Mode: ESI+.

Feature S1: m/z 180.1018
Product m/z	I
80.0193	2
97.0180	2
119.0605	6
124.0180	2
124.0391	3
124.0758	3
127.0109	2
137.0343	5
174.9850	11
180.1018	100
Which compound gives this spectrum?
Neutral losses: C4H8 to 124.0391. Main product ions: 124.0758 C7H10NO+, 124.0391 C6H6NO2+. C10H14NO2+; most likely C10H13NO2 as [M+H]+. No structure assigned. Retention time: 2.7 min.

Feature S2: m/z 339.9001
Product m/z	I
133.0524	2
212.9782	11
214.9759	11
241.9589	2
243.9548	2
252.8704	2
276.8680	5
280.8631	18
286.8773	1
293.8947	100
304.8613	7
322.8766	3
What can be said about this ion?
Likely inorganic or metal-containing ion. (p = 0.80). Retention time: 3.2 min.

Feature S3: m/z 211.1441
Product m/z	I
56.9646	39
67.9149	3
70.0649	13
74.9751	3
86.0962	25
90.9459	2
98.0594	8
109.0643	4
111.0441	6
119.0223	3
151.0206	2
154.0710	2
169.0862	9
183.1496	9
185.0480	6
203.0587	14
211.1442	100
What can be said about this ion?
Neutral losses: CO to 183.1496. Fragments: 183.1496 C10H19N2O+, 98.0594 C5H8NO+, 86.0962 C5H12N+, 70.0649 C4H8N+. The ion is C11H19N2O2+. Retention time: 5.8 min.

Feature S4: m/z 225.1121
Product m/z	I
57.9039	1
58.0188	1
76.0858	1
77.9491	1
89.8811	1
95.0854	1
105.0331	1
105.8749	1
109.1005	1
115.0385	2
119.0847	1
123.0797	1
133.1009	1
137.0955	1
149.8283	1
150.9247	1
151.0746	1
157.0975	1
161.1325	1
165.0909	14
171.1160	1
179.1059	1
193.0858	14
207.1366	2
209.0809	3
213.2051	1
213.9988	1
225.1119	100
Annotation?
Neutral losses: CH4O to 193.0858, CH2O2 to 179.1059, C2H4O2 to 165.0909. Tentative composition C12H17O4+. The call may need more than this one scan. (p = 0.83). Retention time: 9.8 min.
Ranked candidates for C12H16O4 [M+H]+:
0.18 COC(=O)C12CCC(C)(C(=O)C1=O)C2(C)C
0.18 CC(=O)OC1CC2C(=O)C(=O)C1(C)C2(C)C
0.08 methyl 5-methyl-2,6-dioxobicyclo[3.3.1]nonane-1-carboxylate, COC(=O)C12CCC(=O)C(C)(CCC1=O)C2
0.07 C=C(C)C1(C(=O)OC)CCC(=O)C(C)C1=O
0.49 other

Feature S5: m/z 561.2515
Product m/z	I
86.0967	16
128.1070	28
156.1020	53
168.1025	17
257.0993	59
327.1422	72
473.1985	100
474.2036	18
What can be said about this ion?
Fragments with one fitting formula: 156.1020 C8H14NO2+, 128.1070 C7H14NO+, 86.0967 C5H12N+. Possible markers: 86.0967 (leucine or isoleucine immonium). Retention time: 10.0 min.

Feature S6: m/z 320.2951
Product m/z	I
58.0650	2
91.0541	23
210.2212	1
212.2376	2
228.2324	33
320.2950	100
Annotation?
Peaks explained: 228.2324 C14H30NO+, 91.0541 C7H7+, 58.0650 C3H8N+. Tentatively benzyl-(12-hydroxydodecyl)-dimethylazanium, C[N+](C)(CCCCCCCCCCCCO)Cc1ccccc1 or a related isomer (C21H38NO, [M]+). Class: Benzene and substituted derivatives. (p = 0.62). Retention time: 10.6 min.
Ranked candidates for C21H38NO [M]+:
0.62 benzyl-(12-hydroxydodecyl)-dimethylazanium, C[N+](C)(CCCCCCCCCCCCO)Cc1ccccc1
0.05 benzyl-(2-hydroxydodecyl)-dimethylazanium, CCCCCCCCCCC(O)C[N+](C)(C)Cc1ccccc1
0.33 other

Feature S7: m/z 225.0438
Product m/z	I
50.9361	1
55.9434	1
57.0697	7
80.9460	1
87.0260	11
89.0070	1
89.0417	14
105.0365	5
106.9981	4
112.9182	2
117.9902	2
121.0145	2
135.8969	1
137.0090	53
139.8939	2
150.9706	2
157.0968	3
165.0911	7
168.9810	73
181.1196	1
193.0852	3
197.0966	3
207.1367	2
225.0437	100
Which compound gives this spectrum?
Neutral losses: C4H8 to 168.9810. Assigned ions: 168.9810 C4H9OS3+, 137.0090 C4H9OS2+, 105.0365 C4H9OS+, 89.0417 C4H9S+, 87.0260 C4H7S+, 57.0697 C4H9+. Tentative composition C8H17OS3+. (p = 0.68). Retention time: 11.1 min.
Ranked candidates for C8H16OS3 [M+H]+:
0.08 CC1(C)CS(=O)CC(C)(C)SS1 (in silico)
0.05 Foetisulfide A, CCC(C)SSCC=C[S+](C)[O-]
0.04 CC1(C)CS(=O)C(C)(C)CSS1 (in silico)
0.03 CC1(C)CSSCC(C)(C)S1=O (in silico)
0.80 other

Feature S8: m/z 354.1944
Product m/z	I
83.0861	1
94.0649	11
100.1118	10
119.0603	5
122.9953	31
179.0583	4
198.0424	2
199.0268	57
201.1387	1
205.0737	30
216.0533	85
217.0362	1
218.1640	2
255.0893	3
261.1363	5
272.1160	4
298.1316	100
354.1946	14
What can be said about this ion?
Neutral losses: C4H8 to 298.1316. Formula candidates: C18H29ClN3O2+ (score 0.50, explains 95%); C15H32NO6S+ (score 0.43, explains 73%). Top candidate: [M+H]+ of C18H28ClN3O2. Assuming C18H29ClN3O2+: fragment formulas: 298.1316 C14H21ClN3O2+, 216.0533 C8H11ClN3O2+, 199.0268 C8H8ClN2O2+, 122.9953 C2H4ClN2O2+. Retention time: 11.6 min.

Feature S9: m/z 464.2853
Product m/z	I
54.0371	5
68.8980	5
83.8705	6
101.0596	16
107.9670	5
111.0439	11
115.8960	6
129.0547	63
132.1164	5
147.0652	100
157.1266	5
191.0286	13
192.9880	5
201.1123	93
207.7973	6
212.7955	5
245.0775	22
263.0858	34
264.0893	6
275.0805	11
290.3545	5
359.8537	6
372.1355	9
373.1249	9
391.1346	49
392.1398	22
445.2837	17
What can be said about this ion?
Tentative composition C22H42NO9+. The call may need more than this one scan. (p = 0.63). Retention time: 12.0 min.

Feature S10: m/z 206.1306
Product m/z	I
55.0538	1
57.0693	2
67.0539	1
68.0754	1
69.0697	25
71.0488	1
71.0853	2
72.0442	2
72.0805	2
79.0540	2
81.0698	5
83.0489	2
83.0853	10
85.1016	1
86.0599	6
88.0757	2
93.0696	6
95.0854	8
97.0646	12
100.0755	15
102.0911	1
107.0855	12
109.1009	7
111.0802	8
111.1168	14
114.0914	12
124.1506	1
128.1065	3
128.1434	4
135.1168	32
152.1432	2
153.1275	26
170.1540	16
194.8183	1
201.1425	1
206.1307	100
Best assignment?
Neutral losses: HCl to 170.1540. Assigned ions: 170.1540 C10H20NO+, 100.0755 C5H10NO+, 69.0697 C5H9+. Tentative composition C10H21ClNO+. (p = 0.80). Retention time: 13.7 min.

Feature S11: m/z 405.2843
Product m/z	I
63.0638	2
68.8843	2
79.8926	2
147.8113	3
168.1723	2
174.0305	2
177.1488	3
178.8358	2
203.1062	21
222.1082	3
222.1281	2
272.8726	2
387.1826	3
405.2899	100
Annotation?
Formula candidates: C21H41O7+ (score 0.10, explains 27%). Retention time: 13.7 min.

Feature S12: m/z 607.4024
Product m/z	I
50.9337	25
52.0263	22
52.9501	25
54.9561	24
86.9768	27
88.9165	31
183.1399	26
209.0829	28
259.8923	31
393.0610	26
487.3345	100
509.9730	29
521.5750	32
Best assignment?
The ion is C29H60NaO11+. This ion alone may not settle the call. Retention time: 14.0 min.

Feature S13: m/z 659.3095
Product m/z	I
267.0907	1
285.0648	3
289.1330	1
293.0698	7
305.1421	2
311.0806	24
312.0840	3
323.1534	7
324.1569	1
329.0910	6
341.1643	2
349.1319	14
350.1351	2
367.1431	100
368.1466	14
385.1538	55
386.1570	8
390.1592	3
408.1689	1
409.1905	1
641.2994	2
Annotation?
Formula candidates: C37H47N4O3S2+ (score 0.11, explains 100%). Retention time: 15.0 min.

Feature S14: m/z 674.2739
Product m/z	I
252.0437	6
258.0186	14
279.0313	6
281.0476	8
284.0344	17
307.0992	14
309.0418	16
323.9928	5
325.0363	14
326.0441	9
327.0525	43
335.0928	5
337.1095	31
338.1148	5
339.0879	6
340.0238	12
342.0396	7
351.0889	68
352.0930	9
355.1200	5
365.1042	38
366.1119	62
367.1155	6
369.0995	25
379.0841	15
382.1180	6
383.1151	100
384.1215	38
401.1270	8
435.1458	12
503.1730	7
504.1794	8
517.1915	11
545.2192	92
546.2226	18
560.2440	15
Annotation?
Formula candidates: C27H45N3NaO15+ (score 0.08, explains 100%). Retention time: 15.0 min.

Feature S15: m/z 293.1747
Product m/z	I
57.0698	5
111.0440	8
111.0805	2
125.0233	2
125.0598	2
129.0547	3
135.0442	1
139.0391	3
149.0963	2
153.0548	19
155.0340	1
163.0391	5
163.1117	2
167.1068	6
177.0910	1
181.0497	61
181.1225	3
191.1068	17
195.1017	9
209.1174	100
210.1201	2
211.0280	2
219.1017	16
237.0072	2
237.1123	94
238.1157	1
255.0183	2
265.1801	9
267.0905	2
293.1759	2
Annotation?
Neutral losses: C4H8 to 237.1123. Assigned ions: 237.1123 C13H17O4+, 209.1174 C12H17O3+, 181.0497 C9H9O4+. C17H25O4+; most likely C17H24O4 as [M+H]+. No structure assigned. (p = 0.84). Retention time: 15.0 min.

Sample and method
MS platform: Q Exactive
Run type: blank
Title: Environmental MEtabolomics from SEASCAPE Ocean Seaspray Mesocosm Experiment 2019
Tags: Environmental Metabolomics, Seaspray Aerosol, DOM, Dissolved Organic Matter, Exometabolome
